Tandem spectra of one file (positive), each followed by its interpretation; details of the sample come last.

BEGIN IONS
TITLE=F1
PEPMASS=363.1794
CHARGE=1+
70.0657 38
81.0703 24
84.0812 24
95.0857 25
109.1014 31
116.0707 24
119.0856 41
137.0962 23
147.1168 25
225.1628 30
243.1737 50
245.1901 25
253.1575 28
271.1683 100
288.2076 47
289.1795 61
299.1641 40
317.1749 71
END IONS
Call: Mass differences fit CH2O2 to 317.1749, CH2O2 + H2O to 299.1641, C2H2O3 to 289.1795. Low-mass fragments fit 147.1168 C11H15+, 137.0962 C9H13O+, 119.0856 C9H11+, 116.0707 C5H10NO2+, 109.1014 C8H13+, 95.0857 C7H11+, 84.0812 C5H10N+, 81.0703 C6H9+. Often a marker: 84.0812 (lysine or pipecolate immonium); isomers are possible. Elutes at 8.1 min.

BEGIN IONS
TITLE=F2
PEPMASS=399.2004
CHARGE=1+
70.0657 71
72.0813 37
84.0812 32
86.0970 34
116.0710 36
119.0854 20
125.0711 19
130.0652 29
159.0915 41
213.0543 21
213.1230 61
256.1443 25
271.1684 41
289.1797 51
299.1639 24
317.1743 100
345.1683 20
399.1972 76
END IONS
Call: Mass differences fit 3 H2O to 345.1683. Low-mass fragments fit 159.0915 C10H11N2+, 130.0652 C9H8N+, 125.0711 C6H9N2O+, 119.0854 C9H11+, 116.0710 C5H10NO2+, 84.0812 C5H10N+. Often a marker: 159.0915 (tryptophan immonium), 130.0652 (indole methylene), 84.0812 (lysine or pipecolate immonium); isomers are possible. Elutes at 8.1 min.

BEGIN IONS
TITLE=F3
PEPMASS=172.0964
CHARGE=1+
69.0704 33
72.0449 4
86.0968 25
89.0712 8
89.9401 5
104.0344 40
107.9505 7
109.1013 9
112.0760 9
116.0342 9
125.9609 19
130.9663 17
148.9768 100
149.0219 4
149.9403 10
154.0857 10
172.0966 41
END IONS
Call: Composition C8H14NO3+; not identified further. May be an in-source fragment. Elutes at 8.1 min.

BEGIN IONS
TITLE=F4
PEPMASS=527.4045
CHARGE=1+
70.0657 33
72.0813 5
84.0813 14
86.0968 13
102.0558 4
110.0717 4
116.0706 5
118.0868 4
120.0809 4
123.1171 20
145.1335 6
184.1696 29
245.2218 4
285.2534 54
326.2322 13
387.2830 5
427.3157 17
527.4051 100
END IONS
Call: Likely formula C29H54N2O6 ([M+H]+, ion C29H55N2O6+). Elutes at 8.1 min.
Annotated peaks: 70.0657 C4H8N+ | 72.0813 C4H10N+ | 84.0813 C5H10N+ | 86.0968 C5H12N+ | 102.0558 C4H8NO2+ | 116.0706 C5H10NO2+ | 118.0868 C5H12NO2+ | 120.0809 C8H10N+ | 123.1171 C9H15+ | 145.1335 C7H17N2O+ | 184.1696 C11H22NO+ | 245.2218 C13H29N2O2+ | 285.2534 C16H33N2O2+ | 326.2322 C18H32NO4+ | 427.3157 C23H43N2O5+ | 527.4051 C29H55N2O6+ (precursor)

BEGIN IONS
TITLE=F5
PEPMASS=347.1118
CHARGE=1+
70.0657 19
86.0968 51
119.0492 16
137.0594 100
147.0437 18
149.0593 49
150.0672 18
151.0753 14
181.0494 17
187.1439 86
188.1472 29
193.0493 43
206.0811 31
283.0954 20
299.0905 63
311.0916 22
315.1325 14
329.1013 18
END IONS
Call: Mass differences fit H2O to 329.1013, 2 H2O to 311.0916, CH2O2 + H2O to 283.0954. Low-mass fragments fit 151.0753 C9H11O2+, 86.0968 C5H12N+. Often a marker: 86.0968 (leucine or isoleucine immonium); isomers are possible. Elutes at 8.1 min.

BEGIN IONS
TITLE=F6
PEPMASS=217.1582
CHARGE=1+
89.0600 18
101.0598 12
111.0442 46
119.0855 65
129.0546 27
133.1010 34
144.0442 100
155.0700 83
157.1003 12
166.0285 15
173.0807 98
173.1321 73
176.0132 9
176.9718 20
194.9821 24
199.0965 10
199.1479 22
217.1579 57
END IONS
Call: Ion formula probably C15H21O+. Much of the strong signal is not assigned to this ion. Elutes at 8.2 min.

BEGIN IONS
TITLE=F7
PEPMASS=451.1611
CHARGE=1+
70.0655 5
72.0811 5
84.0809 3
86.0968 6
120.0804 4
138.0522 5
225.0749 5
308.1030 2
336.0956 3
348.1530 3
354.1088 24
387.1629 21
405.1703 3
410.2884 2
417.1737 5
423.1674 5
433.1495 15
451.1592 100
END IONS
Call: Ion formula probably C18H28N4NaO6S+. Elutes at 8.2 min.
Annotated peaks: 70.0655 C4H8N+ | 72.0811 C4H10N+ | 84.0809 C5H10N+ | 86.0968 C5H12N+ | 120.0804 C8H10N+ | 138.0522 C5H9NNaO2+ | 308.1030 C12H19N3NaO3S+ | 348.1530 C15H23N3NaO5+ | 354.1088 C13H21N3NaO5S+ (loss of C5H7NO) | 387.1629 C17H24N4NaO5+ (loss of CH4OS) | 417.1737 C18H26N4NaO6+ (loss of H2S) | 423.1674 C17H28N4NaO5S+ (loss of CO) | 451.1592 C18H28N4NaO6S+ (precursor)

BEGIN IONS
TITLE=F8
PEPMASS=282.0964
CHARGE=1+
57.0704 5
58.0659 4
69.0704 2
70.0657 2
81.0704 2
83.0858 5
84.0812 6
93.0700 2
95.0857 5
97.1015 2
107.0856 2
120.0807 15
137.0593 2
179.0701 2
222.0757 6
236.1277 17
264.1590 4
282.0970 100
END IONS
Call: Ion formula probably C13H16NO6+. The call may need more than this one scan. Elutes at 8.2 min.
Annotated peaks: 57.0704 C4H9+ | 58.0659 C3H8N+ | 69.0704 C5H9+ | 70.0657 C4H8N+ | 81.0704 C6H9+ | 83.0858 C6H11+ | 84.0812 C5H10N+ | 93.0700 C7H9+ | 95.0857 C7H11+ | 97.1015 C7H13+ | 107.0856 C8H11+ | 120.0807 C8H10N+ | 137.0593 C8H9O2+ | 179.0701 C10H11O3+ | 222.0757 C11H12NO4+ (loss of C2H4O2) | 282.0970 C13H16NO6+ (precursor)

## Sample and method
Source: Mus musculus
Run details: treatment: high-fat diet
Title: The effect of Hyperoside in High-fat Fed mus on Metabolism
